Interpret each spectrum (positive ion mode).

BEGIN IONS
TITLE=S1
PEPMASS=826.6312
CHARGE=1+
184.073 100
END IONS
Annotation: Likely formula C47H88NO8P ([M+H]+, ion C47H89NO8P+). Likely class: Glycerophospholipids. Estimated probability 0.85.
Peak assignments: 184.073: C5H15NO4P+

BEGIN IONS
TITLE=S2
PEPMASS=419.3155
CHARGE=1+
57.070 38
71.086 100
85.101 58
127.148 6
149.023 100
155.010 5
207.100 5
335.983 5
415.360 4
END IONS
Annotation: Ranked ion formulas (unconfirmed): C26H43O4+ 0.88. The first would be C26H42O4 as [M+H]+. Under C26H43O4+: peaks explained: 149.023 C8H5O3+, 127.148 C9H19+, 85.101 C6H13+, 71.086 C5H11+, 57.070 C4H9+. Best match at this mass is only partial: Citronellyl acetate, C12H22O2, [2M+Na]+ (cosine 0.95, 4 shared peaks).

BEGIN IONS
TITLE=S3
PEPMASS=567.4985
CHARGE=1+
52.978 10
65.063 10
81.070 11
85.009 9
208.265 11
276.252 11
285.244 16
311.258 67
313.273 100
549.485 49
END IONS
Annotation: Ion formula probably C35H67O5+.
Peak assignments: 313.273: C19H37O3+; 311.258: C19H35O3+; 81.070: C6H9+

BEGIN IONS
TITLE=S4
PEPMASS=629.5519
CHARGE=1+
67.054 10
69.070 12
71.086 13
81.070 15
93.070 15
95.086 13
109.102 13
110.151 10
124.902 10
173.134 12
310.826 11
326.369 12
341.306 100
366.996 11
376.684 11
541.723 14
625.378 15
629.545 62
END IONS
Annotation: Small ions: 109.102 C8H13+, 95.086 C7H11+, 93.070 C7H9+, 81.070 C6H9+, 71.086 C5H11+, 69.070 C5H9+, 67.054 C5H7+. Ranked ion formulas (unconfirmed): C41H73O4+ 0.37.

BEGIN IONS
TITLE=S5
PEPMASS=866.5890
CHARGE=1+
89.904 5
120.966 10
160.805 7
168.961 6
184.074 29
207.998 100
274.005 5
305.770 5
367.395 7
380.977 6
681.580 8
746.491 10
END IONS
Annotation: Probably PS 40:2, C46H86NO10P, as [M+Na]+. Estimated probability 0.89.
Peak assignments: 207.998: C3H8NNaO6P+

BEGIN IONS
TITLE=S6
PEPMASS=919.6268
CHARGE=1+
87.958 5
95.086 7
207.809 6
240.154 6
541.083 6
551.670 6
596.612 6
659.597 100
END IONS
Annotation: Likely formula C49H91O13P ([M+H]+, ion C49H92O13P+). Estimated probability 0.80.
Peak assignments: 659.597: C43H79O4+; 95.086: C7H11+

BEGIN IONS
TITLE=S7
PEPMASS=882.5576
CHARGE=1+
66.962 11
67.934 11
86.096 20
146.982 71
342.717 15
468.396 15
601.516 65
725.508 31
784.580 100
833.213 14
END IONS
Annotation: Mass differences fit H3PO4 to 784.580. Small ions: 86.096 C5H12N+. Commonly read as 86.096 (leucine or isoleucine immonium), though other structures fit.

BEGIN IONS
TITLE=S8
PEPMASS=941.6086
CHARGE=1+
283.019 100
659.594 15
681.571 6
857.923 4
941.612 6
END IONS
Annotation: Probably PI 40:2, C49H91O13P, as [M+Na]+. Estimated probability 0.72.
Peak assignments: 941.612: precursor; 659.594: C41H80NaO4+; 283.019: C6H13NaO9P+

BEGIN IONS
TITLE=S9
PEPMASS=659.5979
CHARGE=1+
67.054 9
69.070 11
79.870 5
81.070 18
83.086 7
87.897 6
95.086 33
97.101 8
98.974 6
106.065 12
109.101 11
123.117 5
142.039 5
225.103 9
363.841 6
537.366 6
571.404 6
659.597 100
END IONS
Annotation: Ion formula probably C43H79O4+.
Peak assignments: 659.597: precursor; 123.117: C9H15+; 109.101: C8H13+; 97.101: C7H13+; 95.086: C7H11+; 83.086: C6H11+; 81.070: C6H9+; 69.070: C5H9+; 67.054: C5H7+

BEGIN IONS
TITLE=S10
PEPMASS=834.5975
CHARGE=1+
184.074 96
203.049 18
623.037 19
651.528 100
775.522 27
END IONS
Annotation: Ion formula probably C46H86NNaO8P+. Likely class: Glycerophospholipids. Estimated probability 0.64.
Peak assignments: 775.522: C43H77NaO8P+ loss of C3H9N

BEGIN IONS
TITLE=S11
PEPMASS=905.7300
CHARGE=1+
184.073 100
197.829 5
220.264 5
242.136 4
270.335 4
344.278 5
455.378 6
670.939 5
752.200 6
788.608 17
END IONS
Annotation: Probably PS O-44:1, C50H98NO9P, as [M+NH4]+. Estimated probability 0.72.
Peak assignments: 344.278: C19H38NO4+; 184.073: C5H15NO4P+

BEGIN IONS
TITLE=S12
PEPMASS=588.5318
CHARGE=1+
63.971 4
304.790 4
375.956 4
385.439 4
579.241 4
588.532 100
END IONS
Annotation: Composition C36H71NNaO3+; not identified further. This ion alone may not settle the call.

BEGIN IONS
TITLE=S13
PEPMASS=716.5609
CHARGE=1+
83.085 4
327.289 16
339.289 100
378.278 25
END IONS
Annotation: Ion formula probably C40H79NO7P+.
Peak assignments: 339.289: C21H39O3+; 327.289: C20H39O3+; 83.085: C6H11+

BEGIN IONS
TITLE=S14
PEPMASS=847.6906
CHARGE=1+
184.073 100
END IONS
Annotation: Likely formula C47H92NO8P ([M+NH4]+, ion C47H96N2O8P+). Likely class: Glycerophospholipids. Estimated probability 0.80.
Peak assignments: 184.073: C5H15NO4P+

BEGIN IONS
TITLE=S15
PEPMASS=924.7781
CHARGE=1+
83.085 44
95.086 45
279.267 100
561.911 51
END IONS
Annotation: Ion formula probably C55H107NO7P+.

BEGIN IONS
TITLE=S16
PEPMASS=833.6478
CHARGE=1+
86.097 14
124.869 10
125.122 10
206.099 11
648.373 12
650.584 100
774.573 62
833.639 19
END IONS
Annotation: Tentatively the lipid SM 42:3;O2 (C47H91N2O6P, [M+Na]+). Estimated probability 0.59.
Peak assignments: 86.097: C5H12N+

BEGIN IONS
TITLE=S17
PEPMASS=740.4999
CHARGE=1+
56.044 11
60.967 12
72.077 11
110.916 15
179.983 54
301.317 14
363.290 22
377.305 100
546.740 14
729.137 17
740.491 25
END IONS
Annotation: Probably PE O-34:2, C39H76NO7P, as [M+K]+. This ion alone may not settle the call. Estimated probability 0.83.
Peak assignments: 740.491: precursor; 377.305: C24H41O3+; 363.290: C23H39O3+; 179.983: C2H8KNO4P+

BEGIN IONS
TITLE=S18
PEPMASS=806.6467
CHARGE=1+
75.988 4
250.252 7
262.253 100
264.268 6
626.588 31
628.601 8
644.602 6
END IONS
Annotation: Tentatively the lipid HexCer 42:3;O3 (C48H89NO9, [M+H-H2O]+). A better scan would help confirm this. Estimated probability 0.62.
Peak assignments: 628.601: C42H78NO2+ loss of C6H10O6; 626.588: C42H76NO2+ loss of C6H12O6; 264.268: C18H34N+; 262.253: C18H32N+; 250.252: C17H32N+

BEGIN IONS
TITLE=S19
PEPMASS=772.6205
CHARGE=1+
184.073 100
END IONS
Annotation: Likely formula C44H86NO7P ([M+H]+, ion C44H87NO7P+). Likely class: Glycerophospholipids. Estimated probability 0.84.
Peak assignments: 184.073: C5H15NO4P+

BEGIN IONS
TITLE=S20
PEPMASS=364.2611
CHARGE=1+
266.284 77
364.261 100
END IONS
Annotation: Ion formula probably C18H39NO4P+. Estimated probability 0.84.
Peak assignments: 364.261: precursor; 266.284: C18H36N+ loss of H3PO4

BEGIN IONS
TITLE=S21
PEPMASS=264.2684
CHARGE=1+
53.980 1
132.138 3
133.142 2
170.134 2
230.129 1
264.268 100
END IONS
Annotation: Ion formula probably C18H34N+. Possibly formed in the source.

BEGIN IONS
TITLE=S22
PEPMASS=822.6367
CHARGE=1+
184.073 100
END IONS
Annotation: Likely formula C48H88NO7P ([M+H]+, ion C48H89NO7P+). Estimated probability 0.79.
Peak assignments: 184.073: C5H15NO4P+

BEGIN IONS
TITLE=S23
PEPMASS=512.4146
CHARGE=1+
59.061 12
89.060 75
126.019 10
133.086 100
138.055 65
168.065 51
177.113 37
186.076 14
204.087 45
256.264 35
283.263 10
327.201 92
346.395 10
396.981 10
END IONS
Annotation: Ion formula probably C26H58NO8+. Likely class: Organooxygen compounds. Estimated probability 0.80.
Peak assignments: 327.201: C14H31O8+ loss of C12H27N; 256.264: C16H34NO+; 204.087: C8H14NO5+; 186.076: C8H12NO4+; 177.113: C8H17O4+; 168.065: C8H10NO3+; 133.086: C6H13O3+; 89.060: C4H9O2+

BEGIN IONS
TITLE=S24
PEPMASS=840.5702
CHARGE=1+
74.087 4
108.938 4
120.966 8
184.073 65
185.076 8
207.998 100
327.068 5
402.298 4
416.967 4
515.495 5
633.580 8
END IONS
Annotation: Probably PS 38:1, C44H84NO10P, as [M+Na]+. This ion alone may not settle the call. Estimated probability 0.82.
Peak assignments: 402.298: C23H41NNaO3+; 207.998: C3H8NNaO6P+

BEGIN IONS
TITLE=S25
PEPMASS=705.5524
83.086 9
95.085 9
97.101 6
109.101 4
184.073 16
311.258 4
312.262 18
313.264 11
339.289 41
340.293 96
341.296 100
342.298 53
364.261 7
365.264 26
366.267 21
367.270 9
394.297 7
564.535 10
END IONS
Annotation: Ion formula probably C38H78N2O7P+.

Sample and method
Species: Homo sapiens
Instrument: Thermo Q Exactive Orbitrap
Preparation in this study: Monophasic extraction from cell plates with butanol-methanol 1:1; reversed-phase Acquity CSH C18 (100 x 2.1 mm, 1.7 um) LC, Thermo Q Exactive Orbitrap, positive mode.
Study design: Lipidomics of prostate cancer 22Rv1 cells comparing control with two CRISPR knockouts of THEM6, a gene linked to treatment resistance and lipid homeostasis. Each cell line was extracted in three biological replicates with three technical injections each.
Extract: butanol-methanol 1:1
Strain: 22Rv1
Material: prostate cancer cells
Genotype: THEM6 knockout 1 (CRISPR)
Data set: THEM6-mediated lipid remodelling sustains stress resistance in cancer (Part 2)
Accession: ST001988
